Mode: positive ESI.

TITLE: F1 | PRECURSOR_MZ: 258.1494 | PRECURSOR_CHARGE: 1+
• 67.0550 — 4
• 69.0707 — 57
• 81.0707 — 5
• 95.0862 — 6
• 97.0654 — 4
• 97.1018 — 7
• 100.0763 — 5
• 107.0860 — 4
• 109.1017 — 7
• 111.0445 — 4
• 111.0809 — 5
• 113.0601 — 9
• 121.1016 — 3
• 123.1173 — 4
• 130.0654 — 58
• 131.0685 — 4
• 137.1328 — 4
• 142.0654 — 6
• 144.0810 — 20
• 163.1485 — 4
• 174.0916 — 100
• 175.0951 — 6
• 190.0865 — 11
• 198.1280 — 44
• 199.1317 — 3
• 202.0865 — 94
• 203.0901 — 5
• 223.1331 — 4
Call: By mass alone: 144.0810 C10H10N+, 142.0654 C10H8N+, 130.0654 C9H8N+, 113.0601 C6H9O2+, 109.1017 C8H13+, 97.1018 C7H13+, 95.0862 C7H11+. Possible markers: 130.0654 (indole methylene). No formula scored well. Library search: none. RT 42.5 min.

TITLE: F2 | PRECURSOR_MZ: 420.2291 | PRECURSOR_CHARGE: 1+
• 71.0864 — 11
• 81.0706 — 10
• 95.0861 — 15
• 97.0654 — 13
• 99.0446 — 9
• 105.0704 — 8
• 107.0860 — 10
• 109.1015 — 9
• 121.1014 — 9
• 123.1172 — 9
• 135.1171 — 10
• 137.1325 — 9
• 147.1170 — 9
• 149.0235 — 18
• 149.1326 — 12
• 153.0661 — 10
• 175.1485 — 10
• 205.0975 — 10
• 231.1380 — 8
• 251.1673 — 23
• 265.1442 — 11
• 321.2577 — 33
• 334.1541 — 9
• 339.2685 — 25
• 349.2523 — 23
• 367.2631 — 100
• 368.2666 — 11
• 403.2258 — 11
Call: By mass alone: 153.0661 C7H9N2O2+, 149.1326 C11H17+, 147.1170 C11H15+, 137.1325 C10H17+, 135.1171 C10H15+, 123.1172 C9H15+, 121.1014 C9H13+, 109.1015 C8H13+, 107.0860 C8H11+, 105.0704 C8H9+, 99.0446 C5H7O2+, 97.0654 C6H9O+, 95.0861 C7H11+. No formula scored well. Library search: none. RT 42.5 min.

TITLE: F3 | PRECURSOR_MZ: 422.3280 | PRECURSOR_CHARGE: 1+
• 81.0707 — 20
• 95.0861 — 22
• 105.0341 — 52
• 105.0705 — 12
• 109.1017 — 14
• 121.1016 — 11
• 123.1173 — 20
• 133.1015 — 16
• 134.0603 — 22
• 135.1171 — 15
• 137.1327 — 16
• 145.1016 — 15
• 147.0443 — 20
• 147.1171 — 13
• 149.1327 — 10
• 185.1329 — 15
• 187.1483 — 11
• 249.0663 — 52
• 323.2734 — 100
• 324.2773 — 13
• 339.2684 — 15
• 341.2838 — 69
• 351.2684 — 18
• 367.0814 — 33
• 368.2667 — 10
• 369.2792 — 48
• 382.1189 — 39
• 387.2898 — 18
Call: By mass alone: 149.1327 C11H17+, 147.1171 C11H15+, 145.1016 C11H13+, 137.1327 C10H17+, 135.1171 C10H15+, 133.1015 C10H13+, 123.1173 C9H15+, 121.1016 C9H13+, 109.1017 C8H13+, 105.0705 C8H9+, 95.0861 C7H11+. No formula scored well. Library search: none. RT 42.5 min.

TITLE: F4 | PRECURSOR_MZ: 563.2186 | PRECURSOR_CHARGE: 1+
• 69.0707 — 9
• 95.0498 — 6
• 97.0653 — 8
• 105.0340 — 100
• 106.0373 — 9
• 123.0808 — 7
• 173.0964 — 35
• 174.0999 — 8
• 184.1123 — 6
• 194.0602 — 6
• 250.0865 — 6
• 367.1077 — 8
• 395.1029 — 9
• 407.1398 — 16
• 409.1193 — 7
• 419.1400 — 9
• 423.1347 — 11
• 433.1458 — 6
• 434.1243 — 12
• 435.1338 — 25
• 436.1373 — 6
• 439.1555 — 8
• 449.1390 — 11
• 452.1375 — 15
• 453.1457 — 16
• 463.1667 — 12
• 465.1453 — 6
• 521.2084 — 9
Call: By mass alone: 123.0808 C8H11O+, 97.0653 C6H9O+, 95.0498 C6H7O+. No formula scored well. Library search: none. RT 42.5 min.

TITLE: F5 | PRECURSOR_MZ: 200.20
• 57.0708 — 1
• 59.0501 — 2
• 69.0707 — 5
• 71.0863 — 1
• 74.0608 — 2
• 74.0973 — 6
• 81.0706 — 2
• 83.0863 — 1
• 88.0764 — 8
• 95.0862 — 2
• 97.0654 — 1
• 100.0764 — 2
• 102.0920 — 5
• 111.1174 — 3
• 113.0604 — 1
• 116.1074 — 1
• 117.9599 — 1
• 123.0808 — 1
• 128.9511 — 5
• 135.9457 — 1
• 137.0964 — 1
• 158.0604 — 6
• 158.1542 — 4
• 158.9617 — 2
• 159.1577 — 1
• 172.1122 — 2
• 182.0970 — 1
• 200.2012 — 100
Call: By mass alone: 158.1542 C9H20NO+, 116.1074 C6H14NO+, 111.1174 C8H15+, 102.0920 C5H12NO+, 100.0764 C5H10NO+. No formula scored well. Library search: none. RT 42.5 min.

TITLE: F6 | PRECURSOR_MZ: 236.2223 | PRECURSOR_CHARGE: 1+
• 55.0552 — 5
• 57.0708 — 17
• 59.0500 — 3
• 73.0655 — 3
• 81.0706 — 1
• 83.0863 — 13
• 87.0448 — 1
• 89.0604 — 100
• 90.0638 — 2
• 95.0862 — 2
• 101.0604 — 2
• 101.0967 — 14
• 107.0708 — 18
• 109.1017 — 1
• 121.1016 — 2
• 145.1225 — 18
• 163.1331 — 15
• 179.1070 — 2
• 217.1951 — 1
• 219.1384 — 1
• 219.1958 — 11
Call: By mass alone: 163.1331 C8H19O3+, 107.0708 C4H11O3+. No formula scored well. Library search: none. RT 42.5 min.

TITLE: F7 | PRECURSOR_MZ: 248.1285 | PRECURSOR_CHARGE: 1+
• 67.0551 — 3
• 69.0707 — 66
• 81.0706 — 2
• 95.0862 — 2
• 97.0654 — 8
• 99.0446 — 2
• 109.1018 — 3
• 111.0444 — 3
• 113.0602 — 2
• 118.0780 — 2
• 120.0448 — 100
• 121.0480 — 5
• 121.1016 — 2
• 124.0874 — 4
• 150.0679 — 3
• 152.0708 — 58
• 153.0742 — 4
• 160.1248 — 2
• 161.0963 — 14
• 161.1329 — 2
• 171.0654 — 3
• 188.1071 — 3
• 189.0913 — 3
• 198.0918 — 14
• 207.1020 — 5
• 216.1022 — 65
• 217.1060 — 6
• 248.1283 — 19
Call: By mass alone: 152.0708 C8H10NO2+, 97.0654 C6H9O+. No formula scored well. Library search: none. RT 42.5 min.

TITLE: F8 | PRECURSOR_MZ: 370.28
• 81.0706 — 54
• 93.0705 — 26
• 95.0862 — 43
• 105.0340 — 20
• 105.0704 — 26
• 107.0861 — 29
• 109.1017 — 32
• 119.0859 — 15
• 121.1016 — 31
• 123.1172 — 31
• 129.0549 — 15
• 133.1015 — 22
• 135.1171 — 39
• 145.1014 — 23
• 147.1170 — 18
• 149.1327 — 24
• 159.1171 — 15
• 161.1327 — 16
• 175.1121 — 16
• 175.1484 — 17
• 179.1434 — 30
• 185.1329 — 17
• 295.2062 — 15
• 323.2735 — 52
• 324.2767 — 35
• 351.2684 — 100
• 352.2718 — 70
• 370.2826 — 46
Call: By mass alone: 161.1327 C12H17+, 159.1171 C12H15+, 149.1327 C11H17+, 147.1170 C11H15+, 145.1014 C11H13+, 135.1171 C10H15+, 133.1015 C10H13+, 129.0549 C6H9O3+, 123.1172 C9H15+, 121.1016 C9H13+, 119.0859 C9H11+, 109.1017 C8H13+, 107.0861 C8H11+, 105.0704 C8H9+, 95.0862 C7H11+, 93.0705 C7H9+. No formula scored well. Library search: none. RT 42.6 min.

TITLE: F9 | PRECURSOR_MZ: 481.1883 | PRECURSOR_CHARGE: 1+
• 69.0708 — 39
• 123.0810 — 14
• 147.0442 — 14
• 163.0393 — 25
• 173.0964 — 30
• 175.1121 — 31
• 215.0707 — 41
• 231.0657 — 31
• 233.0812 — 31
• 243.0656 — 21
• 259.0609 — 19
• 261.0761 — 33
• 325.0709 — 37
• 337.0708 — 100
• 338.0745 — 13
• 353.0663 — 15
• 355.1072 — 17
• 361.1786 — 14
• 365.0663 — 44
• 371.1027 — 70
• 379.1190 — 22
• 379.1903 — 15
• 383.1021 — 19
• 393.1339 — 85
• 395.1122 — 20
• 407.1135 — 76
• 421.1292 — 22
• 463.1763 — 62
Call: Likely metal adduct ion. RT 42.6 min.

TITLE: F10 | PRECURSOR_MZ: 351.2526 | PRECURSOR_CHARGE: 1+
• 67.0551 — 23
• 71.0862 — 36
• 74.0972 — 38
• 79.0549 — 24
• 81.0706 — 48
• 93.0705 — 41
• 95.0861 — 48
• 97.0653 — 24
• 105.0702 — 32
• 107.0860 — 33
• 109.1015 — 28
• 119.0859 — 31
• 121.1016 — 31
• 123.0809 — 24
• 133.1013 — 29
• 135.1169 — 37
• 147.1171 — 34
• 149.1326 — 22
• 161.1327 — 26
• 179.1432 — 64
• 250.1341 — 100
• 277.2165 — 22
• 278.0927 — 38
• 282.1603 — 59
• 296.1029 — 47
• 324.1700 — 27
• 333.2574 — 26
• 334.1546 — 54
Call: By mass alone: 161.1327 C12H17+, 149.1326 C11H17+, 147.1171 C11H15+, 135.1169 C10H15+, 133.1013 C10H13+, 123.0809 C8H11O+, 121.1016 C9H13+, 119.0859 C9H11+, 109.1015 C8H13+, 107.0860 C8H11+, 105.0702 C8H9+, 97.0653 C6H9O+, 95.0861 C7H11+, 93.0705 C7H9+. No formula scored well. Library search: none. RT 42.6 min.

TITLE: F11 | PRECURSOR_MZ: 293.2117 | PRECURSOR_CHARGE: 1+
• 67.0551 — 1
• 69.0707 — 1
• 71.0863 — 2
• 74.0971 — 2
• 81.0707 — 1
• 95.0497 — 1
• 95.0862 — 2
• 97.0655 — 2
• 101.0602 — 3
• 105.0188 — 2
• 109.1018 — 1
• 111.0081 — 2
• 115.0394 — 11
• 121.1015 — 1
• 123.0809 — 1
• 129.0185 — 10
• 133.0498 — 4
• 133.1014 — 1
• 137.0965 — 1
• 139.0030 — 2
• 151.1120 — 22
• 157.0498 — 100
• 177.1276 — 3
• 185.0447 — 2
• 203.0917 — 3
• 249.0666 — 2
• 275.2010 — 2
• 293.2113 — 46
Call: By mass alone: 151.1120 C10H15O+, 115.0394 C5H7O3+. No formula scored well. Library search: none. RT 42.6 min.

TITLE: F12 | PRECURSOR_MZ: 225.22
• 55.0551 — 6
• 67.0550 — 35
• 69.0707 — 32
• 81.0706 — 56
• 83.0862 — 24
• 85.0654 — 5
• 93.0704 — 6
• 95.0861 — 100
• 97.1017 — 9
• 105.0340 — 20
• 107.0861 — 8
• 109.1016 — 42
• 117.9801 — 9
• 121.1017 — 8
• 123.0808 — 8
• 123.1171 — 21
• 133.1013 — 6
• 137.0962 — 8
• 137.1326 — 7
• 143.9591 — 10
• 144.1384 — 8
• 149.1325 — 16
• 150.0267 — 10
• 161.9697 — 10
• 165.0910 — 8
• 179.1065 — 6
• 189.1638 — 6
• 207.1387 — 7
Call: By mass alone: 137.1326 C10H17+, 123.1171 C9H15+, 109.1016 C8H13+, 97.1017 C7H13+, 95.0861 C7H11+, 85.0654 C5H9O+, 83.0862 C6H11+. No formula scored well. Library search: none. RT 42.7 min.

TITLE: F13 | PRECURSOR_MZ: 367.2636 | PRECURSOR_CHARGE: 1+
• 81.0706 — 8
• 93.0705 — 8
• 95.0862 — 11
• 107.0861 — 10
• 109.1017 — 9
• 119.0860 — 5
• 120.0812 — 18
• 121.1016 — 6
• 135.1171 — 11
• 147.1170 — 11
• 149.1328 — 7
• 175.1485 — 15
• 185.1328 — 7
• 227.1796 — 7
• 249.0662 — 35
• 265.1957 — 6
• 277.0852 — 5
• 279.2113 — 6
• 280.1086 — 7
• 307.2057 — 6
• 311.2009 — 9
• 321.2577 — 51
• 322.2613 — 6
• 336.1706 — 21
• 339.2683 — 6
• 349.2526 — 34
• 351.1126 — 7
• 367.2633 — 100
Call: By mass alone: 149.1328 C11H17+, 147.1170 C11H15+, 135.1171 C10H15+, 121.1016 C9H13+, 120.0812 C8H10N+, 119.0860 C9H11+, 109.1017 C8H13+, 107.0861 C8H11+, 95.0862 C7H11+, 93.0705 C7H9+. Possible markers: 120.0812 (phenylalanine immonium). No formula scored well. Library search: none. RT 42.7 min.

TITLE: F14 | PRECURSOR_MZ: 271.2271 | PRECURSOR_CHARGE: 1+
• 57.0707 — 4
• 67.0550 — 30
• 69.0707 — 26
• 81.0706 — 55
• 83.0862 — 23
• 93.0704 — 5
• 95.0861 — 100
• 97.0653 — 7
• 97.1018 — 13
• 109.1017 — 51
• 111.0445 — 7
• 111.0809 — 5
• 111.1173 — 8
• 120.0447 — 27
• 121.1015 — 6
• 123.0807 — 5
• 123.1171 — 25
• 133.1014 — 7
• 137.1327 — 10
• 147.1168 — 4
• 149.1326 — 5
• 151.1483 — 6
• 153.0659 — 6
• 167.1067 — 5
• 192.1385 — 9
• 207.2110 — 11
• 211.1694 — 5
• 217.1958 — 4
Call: By mass alone: 151.1483 C11H19+, 137.1327 C10H17+, 123.1171 C9H15+, 111.1173 C8H15+, 111.0809 C7H11O+, 109.1017 C8H13+, 97.1018 C7H13+, 97.0653 C6H9O+, 95.0861 C7H11+. No formula scored well. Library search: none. RT 42.7 min.

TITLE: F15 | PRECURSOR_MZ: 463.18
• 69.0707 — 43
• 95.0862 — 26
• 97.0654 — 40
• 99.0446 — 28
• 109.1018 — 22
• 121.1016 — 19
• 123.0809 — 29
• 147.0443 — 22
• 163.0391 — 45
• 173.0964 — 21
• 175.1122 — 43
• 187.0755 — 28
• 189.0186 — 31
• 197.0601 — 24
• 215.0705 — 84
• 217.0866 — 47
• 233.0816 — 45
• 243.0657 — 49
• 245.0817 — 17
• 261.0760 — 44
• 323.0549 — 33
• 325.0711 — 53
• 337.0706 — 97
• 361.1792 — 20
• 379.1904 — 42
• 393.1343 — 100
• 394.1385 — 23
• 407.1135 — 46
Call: Likely metal adduct ion. RT 42.7 min.

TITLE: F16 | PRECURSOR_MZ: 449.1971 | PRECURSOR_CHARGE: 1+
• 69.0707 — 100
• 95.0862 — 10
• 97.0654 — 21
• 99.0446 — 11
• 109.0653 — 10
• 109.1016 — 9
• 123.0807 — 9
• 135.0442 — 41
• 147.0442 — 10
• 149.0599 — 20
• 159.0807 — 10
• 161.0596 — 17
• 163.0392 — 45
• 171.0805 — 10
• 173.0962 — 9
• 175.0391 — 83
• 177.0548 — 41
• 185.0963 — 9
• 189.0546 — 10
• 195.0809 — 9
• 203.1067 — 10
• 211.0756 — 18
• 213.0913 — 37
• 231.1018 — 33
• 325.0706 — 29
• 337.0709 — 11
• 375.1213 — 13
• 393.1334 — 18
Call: By mass alone: 171.0805 C12H11O+, 123.0807 C8H11O+, 109.1016 C8H13+, 109.0653 C7H9O+, 99.0446 C5H7O2+, 97.0654 C6H9O+, 95.0862 C7H11+. No formula scored well. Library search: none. RT 42.7 min.

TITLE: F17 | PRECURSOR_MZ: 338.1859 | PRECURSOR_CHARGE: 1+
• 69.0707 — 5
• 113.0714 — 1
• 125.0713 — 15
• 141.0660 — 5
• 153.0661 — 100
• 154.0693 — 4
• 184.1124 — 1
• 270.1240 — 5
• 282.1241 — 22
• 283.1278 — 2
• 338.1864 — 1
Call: By mass alone: 153.0661 C7H9N2O2+, 125.0713 C6H9N2O+. No formula scored well. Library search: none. RT 42.7 min.

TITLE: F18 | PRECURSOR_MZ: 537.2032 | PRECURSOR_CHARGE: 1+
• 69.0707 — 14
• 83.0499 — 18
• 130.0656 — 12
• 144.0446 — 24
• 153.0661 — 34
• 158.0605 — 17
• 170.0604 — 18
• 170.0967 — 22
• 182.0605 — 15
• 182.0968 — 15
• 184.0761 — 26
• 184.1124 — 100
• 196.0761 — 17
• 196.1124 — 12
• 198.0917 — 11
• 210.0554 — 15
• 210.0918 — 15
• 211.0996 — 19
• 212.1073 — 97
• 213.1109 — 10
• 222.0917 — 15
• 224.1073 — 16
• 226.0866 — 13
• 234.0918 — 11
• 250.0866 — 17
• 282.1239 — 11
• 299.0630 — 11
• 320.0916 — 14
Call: By mass alone: 170.0967 C12H12N+, 153.0661 C7H9N2O2+, 130.0656 C9H8N+. No formula scored well. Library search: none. RT 42.8 min.

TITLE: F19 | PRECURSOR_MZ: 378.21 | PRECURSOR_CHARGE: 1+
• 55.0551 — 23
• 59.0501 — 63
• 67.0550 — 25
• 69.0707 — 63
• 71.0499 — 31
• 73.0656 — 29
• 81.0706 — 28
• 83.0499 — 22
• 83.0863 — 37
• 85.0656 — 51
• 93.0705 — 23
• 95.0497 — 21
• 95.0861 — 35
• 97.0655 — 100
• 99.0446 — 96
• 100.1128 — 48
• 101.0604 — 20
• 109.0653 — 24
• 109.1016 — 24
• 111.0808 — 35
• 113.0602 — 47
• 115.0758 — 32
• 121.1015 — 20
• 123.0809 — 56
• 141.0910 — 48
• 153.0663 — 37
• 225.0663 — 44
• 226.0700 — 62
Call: By mass alone: 153.0663 C7H9N2O2+, 141.0910 C8H13O2+, 123.0809 C8H11O+, 121.1015 C9H13+, 115.0758 C6H11O2+, 113.0602 C6H9O2+, 111.0808 C7H11O+, 109.1016 C8H13+, 109.0653 C7H9O+, 101.0604 C5H9O2+, 100.1128 C6H14N+, 99.0446 C5H7O2+, 97.0655 C6H9O+, 95.0861 C7H11+, 95.0497 C6H7O+, 93.0705 C7H9+. No formula scored well. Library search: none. RT 42.8 min.

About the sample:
Organism: Aspergillus terreus
Mass spectrometer: Q Exactive
Dataset: FAC-MS A terreus
Tags: FAC-MS
